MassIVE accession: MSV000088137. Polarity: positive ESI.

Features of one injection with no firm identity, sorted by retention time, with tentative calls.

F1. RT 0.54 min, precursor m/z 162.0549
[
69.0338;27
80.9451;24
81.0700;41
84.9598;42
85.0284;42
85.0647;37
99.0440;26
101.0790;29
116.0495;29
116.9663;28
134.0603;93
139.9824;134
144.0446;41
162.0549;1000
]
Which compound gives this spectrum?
C9H8NO2+; most likely C9H7NO2 as [M+H]+. No structure assigned.

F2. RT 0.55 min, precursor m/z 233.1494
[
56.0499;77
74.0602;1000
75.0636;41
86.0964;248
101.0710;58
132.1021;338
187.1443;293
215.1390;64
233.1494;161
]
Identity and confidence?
C10H21N2O4+; most likely C10H20N2O4 as [M+H]+. No structure assigned. (p = 0.98).
Peak assignments: 56.0499 C3H6N+; 74.0602 C3H8NO+; 86.0964 C5H12N+; 101.0710 C4H9N2O+; 132.1021 C6H14NO2+; 187.1443 C9H19N2O2+ loss of CH2O2; 215.1390 C10H19N2O3+ loss of H2O; 233.1494 precursor
Structure candidates for C10H20N2O4 [M+H]+, most likely first: 0.30 Threonylleucine, CC(C)CC(NC(=O)C(N)C(C)O)C(=O)O; 0.10 Thr-Ile, CCC(C)C(NC(=O)C(N)C(C)O)C(=O)O; 0.60 something else

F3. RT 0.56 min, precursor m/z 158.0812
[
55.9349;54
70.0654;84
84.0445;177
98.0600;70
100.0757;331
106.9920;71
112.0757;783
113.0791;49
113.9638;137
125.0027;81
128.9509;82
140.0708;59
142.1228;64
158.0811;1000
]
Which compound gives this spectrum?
C7H12NO3+; most likely C7H11NO3 as [M+H]+. No structure assigned. (p = 0.86).
Peak assignments: 70.0654 C4H8N+ loss of C3H4O3; 84.0445 C4H6NO+ loss of C3H6O2; 98.0600 C5H8NO+ loss of C2H4O2; 100.0757 C5H10NO+ loss of C2H2O2; 112.0757 C6H10NO+ loss of CH2O2; 140.0708 C7H10NO2+ loss of H2O; 158.0811 precursor
Structure candidates for C7H11NO3 [M+H]+, most likely first: 0.16 1-ethyl-5-oxopyrrolidine-2-carboxylic acid, CCN1C(=O)CCC1C(=O)O; 0.03 N-acetylproline, CC(=O)N1CCCC1C(=O)O; 0.81 something else

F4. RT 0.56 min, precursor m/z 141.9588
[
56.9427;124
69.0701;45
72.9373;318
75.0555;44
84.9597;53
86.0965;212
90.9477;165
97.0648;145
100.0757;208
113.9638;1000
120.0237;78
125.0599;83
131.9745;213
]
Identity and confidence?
Reads as inorganic or metal-containing ion. (p = 0.80)

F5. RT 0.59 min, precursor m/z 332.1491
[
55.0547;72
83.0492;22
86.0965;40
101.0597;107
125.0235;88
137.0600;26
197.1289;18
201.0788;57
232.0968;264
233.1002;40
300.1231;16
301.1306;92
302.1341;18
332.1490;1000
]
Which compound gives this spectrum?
Best ion formula, uncertain: C18H22NO5+. This scan alone may not settle the call. (p = 0.72).
Peak assignments: 55.0547 C4H7+; 83.0492 C5H7O+; 86.0965 C5H12N+; 101.0597 C5H9O2+; 125.0235 C6H5O3+; 137.0600 C8H9O2+; 201.0788 C12H11NO2+•; 232.0968 C13H14NO3+; 300.1231 C17H18NO4+ loss of CH4O; 301.1306 C17H19NO4+•; 332.1490 precursor

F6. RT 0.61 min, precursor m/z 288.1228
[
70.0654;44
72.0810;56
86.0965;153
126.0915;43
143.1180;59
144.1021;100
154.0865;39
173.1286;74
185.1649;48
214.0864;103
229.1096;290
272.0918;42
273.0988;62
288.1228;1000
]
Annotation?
Best ion formula, uncertain: C16H18NO4+. (p = 0.57).
Peak assignments: 70.0654 C4H8N+; 72.0810 C4H10N+; 86.0965 C5H12N+; 126.0915 C7H12NO+; 154.0865 C8H12NO2+; 214.0864 C13H12NO2+ loss of C3H6O2; 229.1096 C14H15NO2+•; 272.0918 C15H14NO4+ loss of CH4; 273.0988 C15H15NO4+•; 288.1228 precursor

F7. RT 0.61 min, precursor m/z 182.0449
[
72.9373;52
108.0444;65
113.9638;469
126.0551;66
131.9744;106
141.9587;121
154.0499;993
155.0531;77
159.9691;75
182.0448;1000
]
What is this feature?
Best ion formula, uncertain: C8H8NO4+. (p = 0.50).
Peak assignments: 108.0444 C6H6NO+ loss of C2H2O3; 126.0551 C6H8NO2+ loss of C2O2; 154.0499 C7H8NO3+ loss of CO; 182.0448 precursor

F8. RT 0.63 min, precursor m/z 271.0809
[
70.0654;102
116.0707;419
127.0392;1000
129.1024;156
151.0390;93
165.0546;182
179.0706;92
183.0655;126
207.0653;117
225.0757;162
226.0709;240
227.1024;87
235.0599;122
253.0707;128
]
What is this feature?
Mass differences fit H2O to 253.0707, 2 H2O to 235.0599, CH2O2 to 225.0757, CH2O2 + H2O to 207.0653. Low-mass fragments fit 127.0392 C6H7O3+, 116.0707 C5H10NO2+, 70.0654 C4H8N+. No confident formula. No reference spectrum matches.

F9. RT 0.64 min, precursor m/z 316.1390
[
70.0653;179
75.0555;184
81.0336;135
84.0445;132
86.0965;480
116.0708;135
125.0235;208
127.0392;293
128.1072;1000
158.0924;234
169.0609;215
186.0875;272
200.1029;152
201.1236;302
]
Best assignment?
Best ion formula, uncertain: C14H22NO7+. Another ion of the same compound would help confirm this. (p = 0.72).
Peak assignments: 70.0653 C4H8N+; 81.0336 C5H5O+; 84.0445 C4H6NO+; 86.0965 C5H12N+; 116.0708 C5H10NO2+; 125.0235 C6H5O3+; 127.0392 C6H7O3+; 128.1072 C7H14NO+

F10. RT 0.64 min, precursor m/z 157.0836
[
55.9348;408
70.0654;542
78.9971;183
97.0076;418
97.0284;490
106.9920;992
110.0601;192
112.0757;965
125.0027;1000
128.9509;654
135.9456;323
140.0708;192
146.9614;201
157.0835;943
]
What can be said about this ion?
Low-mass fragments fit 112.0757 C6H10NO+, 110.0601 C6H8NO+, 97.0284 C5H5O2+. No confident formula. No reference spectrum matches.

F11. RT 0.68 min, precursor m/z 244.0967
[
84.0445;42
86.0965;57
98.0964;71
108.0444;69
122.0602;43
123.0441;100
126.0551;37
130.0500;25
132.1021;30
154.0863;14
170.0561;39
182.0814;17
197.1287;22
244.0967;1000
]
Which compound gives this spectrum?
Best ion formula, uncertain: C14H14NO3+. (p = 0.81).
Peak assignments: 84.0445 C4H6NO+; 108.0444 C6H6NO+; 122.0602 C7H8NO+; 123.0441 C7H7O2+; 126.0551 C6H8NO2+; 130.0500 C5H8NO3+; 244.0967 precursor

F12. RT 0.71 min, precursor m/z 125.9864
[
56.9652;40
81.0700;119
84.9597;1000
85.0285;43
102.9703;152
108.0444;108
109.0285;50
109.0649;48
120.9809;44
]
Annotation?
Likely calcium adduct ion: CaC3H4NO2+. (p = 0.65)

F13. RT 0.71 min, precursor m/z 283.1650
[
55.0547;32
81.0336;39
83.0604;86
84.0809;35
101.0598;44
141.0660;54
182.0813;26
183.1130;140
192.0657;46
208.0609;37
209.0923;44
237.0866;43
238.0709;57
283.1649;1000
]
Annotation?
Best ion formula, uncertain: C14H23N2O4+. This scan alone may not settle the call. (p = 0.84).
Peak assignments: 55.0547 C4H7+; 81.0336 C5H5O+; 83.0604 C4H7N2+; 84.0809 C5H10N+; 101.0598 C5H9O2+; 141.0660 C6H9N2O2+; 182.0813 C9H12NO3+; 183.1130 C9H15N2O2+; 209.0923 C10H13N2O3+ loss of C4H10O; 283.1649 precursor

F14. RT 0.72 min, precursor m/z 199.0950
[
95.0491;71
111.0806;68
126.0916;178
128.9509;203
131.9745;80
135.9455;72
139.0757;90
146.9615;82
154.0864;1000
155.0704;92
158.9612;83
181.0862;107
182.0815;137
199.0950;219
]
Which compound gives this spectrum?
Low-mass fragments fit 155.0704 C8H11O3+, 154.0864 C8H12NO2+, 126.0916 C7H12NO+, 111.0806 C7H11O+, 95.0491 C6H7O+. No confident formula. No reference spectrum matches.

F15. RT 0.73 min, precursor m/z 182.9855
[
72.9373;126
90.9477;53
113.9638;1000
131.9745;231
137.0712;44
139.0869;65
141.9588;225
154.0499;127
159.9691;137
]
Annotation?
Reads as inorganic or metal-containing ion. (p = 0.80)
